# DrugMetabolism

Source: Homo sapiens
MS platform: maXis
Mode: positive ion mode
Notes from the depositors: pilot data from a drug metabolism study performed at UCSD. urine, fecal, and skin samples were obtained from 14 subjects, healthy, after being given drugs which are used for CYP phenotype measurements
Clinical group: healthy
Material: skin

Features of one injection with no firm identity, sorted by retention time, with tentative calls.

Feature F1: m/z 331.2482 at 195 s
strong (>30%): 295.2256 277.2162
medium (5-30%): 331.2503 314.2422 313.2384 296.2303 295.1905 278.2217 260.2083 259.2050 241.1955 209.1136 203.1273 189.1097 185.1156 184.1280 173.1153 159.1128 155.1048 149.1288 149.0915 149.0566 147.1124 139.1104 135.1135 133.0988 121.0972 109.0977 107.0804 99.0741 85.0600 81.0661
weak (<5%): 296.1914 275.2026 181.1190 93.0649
Precursor loses H2O to 313.2384, 2 H2O to 295.2256, 3 H2O to 277.2162. Tentative composition C18H35O5+. Class: Fatty Acyls. Estimated probability 0.85.

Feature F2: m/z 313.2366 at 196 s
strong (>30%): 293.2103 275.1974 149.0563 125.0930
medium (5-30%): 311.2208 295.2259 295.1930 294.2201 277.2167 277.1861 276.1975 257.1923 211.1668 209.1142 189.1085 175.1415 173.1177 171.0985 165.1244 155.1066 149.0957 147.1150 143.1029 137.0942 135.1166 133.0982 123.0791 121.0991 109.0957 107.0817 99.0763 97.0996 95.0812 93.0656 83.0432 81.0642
Precursor loses 2 H2O to 277.2167. Tentative composition C18H33O4+. Much of the strong signal is not assigned to this ion.

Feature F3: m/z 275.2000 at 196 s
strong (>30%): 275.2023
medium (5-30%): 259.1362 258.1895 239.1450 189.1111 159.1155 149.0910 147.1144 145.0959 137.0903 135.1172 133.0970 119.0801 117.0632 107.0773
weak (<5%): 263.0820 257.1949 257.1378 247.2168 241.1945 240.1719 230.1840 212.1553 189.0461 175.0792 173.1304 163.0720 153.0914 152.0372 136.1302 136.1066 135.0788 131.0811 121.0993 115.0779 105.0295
Tentative composition C18H27O2+. A better scan would help confirm this.

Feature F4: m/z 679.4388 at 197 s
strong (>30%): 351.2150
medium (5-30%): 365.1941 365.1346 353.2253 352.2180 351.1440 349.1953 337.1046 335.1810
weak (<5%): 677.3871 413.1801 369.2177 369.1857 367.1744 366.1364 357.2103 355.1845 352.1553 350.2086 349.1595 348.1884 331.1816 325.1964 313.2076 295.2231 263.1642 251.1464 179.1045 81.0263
Formula candidates: C38H63O10+, score 0.12.

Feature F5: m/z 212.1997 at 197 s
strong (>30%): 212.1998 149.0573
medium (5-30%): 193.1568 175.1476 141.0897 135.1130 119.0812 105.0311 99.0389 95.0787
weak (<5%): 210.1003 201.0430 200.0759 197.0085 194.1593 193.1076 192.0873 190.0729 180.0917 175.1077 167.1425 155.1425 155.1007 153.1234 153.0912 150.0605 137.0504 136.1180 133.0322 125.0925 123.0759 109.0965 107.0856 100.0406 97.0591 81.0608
Tentative composition C13H26NO+. May be an in-source fragment. Much of the strong signal is not assigned to this ion.

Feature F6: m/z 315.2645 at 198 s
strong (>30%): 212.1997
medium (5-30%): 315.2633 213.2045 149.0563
Tentatively carboxymethyl-[3-(decanoylamino)propyl]-dimethylazanium, CCCCCCCCCC(=O)NCCC[N+](C)(C)CC(=O)O (C17H34N2O3, [M+H]+). A better scan would help confirm this. Estimated probability 0.68.
Possible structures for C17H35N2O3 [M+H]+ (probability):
  carboxymethyl-[3-(decanoylamino)propyl]-dimethylazanium, CCCCCCCCCC(=O)NCCC[N+](C)(C)CC(=O)O, p=0.68
  not listed, p=0.32

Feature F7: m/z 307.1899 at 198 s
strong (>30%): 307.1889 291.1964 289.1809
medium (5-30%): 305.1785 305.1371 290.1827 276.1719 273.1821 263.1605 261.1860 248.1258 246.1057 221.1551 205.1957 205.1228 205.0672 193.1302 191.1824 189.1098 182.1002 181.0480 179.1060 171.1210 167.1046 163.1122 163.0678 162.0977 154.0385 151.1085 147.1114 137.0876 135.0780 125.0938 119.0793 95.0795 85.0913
Fragment formulas: 289.1809 C18H25O3+, 263.1605 C16H23O3+, 125.0938 C8H13O+. Tentative composition C18H27O4+.

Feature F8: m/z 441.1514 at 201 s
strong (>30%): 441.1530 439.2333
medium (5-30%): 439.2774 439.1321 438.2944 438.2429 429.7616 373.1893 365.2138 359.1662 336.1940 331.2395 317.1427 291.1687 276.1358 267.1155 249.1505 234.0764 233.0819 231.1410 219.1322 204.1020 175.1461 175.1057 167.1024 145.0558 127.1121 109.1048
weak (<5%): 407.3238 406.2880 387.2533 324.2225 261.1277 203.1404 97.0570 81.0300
Tentative composition C22H26NaO8+. A better scan would help confirm this.

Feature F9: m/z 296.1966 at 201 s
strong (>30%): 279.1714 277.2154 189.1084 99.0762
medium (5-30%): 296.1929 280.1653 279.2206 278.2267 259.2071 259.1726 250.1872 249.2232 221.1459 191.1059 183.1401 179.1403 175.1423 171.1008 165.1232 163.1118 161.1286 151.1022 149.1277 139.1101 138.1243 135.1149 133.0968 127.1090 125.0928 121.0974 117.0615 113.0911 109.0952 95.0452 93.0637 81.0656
Tentative composition C15H26N3O3+. A better scan would help confirm this. Estimated probability 0.85.
Possible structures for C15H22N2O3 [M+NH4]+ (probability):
  RO 20-1724, CCCCOc1cc(CC2CNC(=O)N2)ccc1OC, p=0.15
  not listed, p=0.85

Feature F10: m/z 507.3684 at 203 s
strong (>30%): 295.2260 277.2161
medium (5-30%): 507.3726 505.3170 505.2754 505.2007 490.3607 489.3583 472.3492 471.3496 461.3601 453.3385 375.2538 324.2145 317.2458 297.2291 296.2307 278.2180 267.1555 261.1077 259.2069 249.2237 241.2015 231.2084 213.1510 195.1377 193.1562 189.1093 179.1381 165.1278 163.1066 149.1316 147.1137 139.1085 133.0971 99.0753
Precursor loses H2O to 489.3583. Tentative composition C30H51O6+. A better scan would help confirm this. Estimated probability 0.79.

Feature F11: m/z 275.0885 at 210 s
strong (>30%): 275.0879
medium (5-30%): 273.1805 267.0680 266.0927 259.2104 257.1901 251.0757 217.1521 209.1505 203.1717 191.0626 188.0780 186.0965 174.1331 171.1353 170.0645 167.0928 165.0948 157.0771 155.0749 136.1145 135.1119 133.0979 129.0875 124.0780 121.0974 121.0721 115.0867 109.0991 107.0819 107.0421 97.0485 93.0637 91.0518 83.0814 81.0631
Tentative composition C13H16NaO5+.

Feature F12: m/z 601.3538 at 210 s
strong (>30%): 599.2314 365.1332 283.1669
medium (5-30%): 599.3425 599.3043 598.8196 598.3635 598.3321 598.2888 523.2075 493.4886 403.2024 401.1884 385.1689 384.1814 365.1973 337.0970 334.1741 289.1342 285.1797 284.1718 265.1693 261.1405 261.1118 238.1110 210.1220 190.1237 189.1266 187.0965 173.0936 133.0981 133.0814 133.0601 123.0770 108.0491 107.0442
Tentative composition C38H49O6+. A better scan would help confirm this.

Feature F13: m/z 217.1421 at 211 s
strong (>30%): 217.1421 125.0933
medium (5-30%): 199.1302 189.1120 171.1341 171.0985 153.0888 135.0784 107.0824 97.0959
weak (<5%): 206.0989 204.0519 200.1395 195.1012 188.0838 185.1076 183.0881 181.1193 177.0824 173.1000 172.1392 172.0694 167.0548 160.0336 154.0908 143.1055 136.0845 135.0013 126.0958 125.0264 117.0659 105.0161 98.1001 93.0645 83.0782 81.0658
Precursor loses H2O to 199.1302, C2H6O to 171.0985. Ion formula C11H21O4+; adduct and structure open. A better scan would help confirm this.

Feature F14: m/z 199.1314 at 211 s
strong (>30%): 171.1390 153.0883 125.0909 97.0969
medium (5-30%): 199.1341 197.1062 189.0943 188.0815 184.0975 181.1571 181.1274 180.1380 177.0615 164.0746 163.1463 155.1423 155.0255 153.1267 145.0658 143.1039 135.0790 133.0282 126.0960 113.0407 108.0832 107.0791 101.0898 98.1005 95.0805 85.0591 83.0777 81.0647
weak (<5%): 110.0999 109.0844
Precursor loses C2H6O to 153.0883. Ion formula C11H19O3+; adduct and structure open. A better scan would help confirm this. Much of the strong signal is not assigned to this ion.

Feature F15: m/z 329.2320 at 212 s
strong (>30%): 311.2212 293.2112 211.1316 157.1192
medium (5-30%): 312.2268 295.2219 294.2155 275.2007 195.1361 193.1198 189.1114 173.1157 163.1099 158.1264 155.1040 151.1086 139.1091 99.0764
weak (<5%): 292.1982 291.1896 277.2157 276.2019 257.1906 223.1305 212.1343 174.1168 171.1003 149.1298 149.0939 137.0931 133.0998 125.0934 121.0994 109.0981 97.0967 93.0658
Precursor loses H2O to 311.2212, 2 H2O to 293.2112, 3 H2O to 275.2007. Likely formula C18H32O5 ([M+H]+, ion C18H33O5+). Estimated probability 0.84.

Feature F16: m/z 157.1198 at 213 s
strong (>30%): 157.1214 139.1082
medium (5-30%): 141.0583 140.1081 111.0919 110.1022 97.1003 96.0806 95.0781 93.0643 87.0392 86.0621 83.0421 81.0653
Precursor loses H2O to 139.1082. Low-mass fragments fit 111.0919 C6H11N2+, 97.1003 C7H13+, 96.0806 C6H10N+.
